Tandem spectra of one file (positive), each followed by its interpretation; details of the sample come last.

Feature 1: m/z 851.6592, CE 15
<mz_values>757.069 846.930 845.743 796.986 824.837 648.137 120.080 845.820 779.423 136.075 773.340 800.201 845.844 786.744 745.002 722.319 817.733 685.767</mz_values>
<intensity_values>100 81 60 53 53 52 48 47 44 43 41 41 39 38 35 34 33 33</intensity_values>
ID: No annotation. The spectrum may be mixed. It comes off at 9.2 min.

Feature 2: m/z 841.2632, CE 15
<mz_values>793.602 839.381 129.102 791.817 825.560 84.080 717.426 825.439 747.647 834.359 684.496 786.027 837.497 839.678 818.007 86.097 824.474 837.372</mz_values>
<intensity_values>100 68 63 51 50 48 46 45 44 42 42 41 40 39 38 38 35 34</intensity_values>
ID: Unknown. The spectrum may be mixed. It comes off at 9.1 min.

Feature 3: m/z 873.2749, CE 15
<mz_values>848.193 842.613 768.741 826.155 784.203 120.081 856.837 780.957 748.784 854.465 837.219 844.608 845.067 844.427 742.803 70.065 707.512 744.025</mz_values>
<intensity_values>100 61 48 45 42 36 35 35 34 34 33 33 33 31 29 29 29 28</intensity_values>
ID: No confident match or formula. The spectrum may be mixed. It comes off at 9.2 min.

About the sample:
Mass spectrometer: Waters SYNAPT G2-S
